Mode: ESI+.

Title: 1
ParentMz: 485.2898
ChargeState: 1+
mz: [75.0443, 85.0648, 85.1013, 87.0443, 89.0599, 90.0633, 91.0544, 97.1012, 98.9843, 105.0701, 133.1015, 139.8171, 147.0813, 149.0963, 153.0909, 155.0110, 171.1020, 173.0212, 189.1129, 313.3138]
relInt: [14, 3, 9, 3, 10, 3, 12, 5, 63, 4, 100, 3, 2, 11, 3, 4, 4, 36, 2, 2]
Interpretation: [M+H]+ of C29H40O6; a weak lead is CCCc1ccc(C2OC(C(O)CO)C3OC(c4ccc(CCC)cc4)OC(CCC)C3O2)cc1 or something close to it. This ion alone may not settle the call.
Peak formulas, by exact mass: 149.0963 = C10H13O+ | 133.1015 = C10H13+ | 97.1012 = C7H13+ | 91.0544 = C7H7+ | 85.1013 = C6H13+ | 75.0443 = C3H7O2+

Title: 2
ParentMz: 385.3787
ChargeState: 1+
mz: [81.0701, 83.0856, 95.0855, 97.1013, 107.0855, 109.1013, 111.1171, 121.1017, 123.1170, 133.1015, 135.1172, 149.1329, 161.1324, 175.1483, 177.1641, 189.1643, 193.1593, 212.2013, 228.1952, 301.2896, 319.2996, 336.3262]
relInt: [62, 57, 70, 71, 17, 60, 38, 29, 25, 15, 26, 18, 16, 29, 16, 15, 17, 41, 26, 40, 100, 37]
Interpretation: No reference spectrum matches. Candidate ion formulas, none certain: C23H49N2O2+ (score 0.56, explains 82%). The first would be C23H48N2O2 as [M+H]+. Under C23H49N2O2+: assigned ions: 336.3262 C22H42NO+, 228.1952 C13H26NO2+, 212.2013 C13H26NO+, 193.1593 C13H21O+, 189.1643 C14H21+, 177.1641 C13H21+, 175.1483 C13H19+, 161.1324 C12H17+, 149.1329 C11H17+, 135.1172 C10H15+, 133.1015 C10H13+, 123.1170 C9H15+, 121.1017 C9H13+, 111.1171 C8H15+, 109.1013 C8H13+, 107.0855 C8H11+, 97.1013 C7H13+, 95.0855 C7H11+, 83.0856 C6H11+, 81.0701 C6H9+.

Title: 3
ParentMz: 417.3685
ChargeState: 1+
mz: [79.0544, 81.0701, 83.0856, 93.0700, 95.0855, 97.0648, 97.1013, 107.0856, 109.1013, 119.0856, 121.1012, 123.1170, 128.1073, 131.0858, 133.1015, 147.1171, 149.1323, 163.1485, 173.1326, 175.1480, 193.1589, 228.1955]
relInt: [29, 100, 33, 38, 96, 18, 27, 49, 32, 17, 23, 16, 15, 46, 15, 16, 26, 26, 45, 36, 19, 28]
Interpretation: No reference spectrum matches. Candidate ion formulas, none certain: C23H49N2O4+ (score 0.69, explains 95%). Under C23H49N2O4+: fragment formulas: 228.1955 C13H26NO2+, 193.1589 C13H21O+, 175.1480 C13H19+, 173.1326 C13H17+, 163.1485 C12H19+, 149.1323 C11H17+, 147.1171 C11H15+, 133.1015 C10H13+, 131.0858 C10H11+, 128.1073 C7H14NO+, 123.1170 C9H15+, 121.1012 C9H13+, 119.0856 C9H11+, 109.1013 C8H13+, 107.0856 C8H11+, 97.1013 C7H13+, 97.0648 C6H9O+, 95.0855 C7H11+, 93.0700 C7H9+, 83.0856 C6H11+, 81.0701 C6H9+, 79.0544 C6H7+.

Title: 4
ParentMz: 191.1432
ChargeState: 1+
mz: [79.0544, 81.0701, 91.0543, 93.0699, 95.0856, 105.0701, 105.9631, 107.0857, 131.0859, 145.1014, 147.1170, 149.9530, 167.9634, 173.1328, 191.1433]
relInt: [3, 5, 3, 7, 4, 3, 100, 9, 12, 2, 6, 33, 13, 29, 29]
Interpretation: Ion formula probably C13H19O+. Some main peaks are unassigned, so the spectrum may be mixed.

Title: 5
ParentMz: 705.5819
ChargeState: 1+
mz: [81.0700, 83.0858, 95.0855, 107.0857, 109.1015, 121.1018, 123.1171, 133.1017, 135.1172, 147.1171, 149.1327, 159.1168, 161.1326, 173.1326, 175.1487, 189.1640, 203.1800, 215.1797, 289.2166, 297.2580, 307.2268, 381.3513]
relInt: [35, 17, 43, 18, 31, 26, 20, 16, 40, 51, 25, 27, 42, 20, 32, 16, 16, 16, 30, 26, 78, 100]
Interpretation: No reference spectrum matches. Candidate ion formulas, none certain: C47H77O4+ (score 0.85, explains 100%). The first would be C47H76O4 as [M+H]+. Under C47H77O4+: assigned ions: 381.3513 C28H45+, 307.2268 C19H31O3+, 297.2580 C22H33+, 289.2166 C19H29O2+, 215.1797 C16H23+, 203.1800 C15H23+, 189.1640 C14H21+, 175.1487 C13H19+, 173.1326 C13H17+, 161.1326 C12H17+, 159.1168 C12H15+, 149.1327 C11H17+, 147.1171 C11H15+, 135.1172 C10H15+, 133.1017 C10H13+, 123.1171 C9H15+, 121.1018 C9H13+, 109.1015 C8H13+, 107.0857 C8H11+, 95.0855 C7H11+, 83.0858 C6H11+, 81.0700 C6H9+.

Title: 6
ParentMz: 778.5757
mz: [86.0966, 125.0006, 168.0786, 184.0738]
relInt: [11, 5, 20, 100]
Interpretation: Ion formula probably C45H81NO7P+.
Peak formulas, by exact mass: 184.0738 = C5H15NO4P+ | 168.0786 = C5H15NO3P+ | 125.0006 = C2H6O4P+ | 86.0966 = C5H12N+

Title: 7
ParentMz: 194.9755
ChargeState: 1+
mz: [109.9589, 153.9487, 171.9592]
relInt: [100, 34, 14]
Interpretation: Likely inorganic or metal-containing ion.

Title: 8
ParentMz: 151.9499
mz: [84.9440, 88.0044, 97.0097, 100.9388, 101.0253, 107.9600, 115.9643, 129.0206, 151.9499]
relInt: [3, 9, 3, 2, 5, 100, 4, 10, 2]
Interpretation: Likely inorganic or metal-containing ion.

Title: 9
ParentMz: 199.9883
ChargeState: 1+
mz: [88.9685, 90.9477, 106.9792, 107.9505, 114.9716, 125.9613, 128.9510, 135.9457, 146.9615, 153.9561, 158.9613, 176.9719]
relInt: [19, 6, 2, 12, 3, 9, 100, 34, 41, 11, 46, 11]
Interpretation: Likely inorganic or metal-containing ion.

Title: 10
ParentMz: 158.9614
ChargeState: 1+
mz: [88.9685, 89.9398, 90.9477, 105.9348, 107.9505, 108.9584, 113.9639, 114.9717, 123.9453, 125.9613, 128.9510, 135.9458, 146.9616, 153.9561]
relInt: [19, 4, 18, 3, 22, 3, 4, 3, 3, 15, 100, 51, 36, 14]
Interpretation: Likely inorganic or metal-containing ion.

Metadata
Instrument: Q Exactive
Preparation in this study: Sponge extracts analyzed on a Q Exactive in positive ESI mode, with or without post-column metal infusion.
Method: positive mode, Fe/Cu/Zn infusion
Material: sponge extract
Data set: 06102022 QE pos-mode
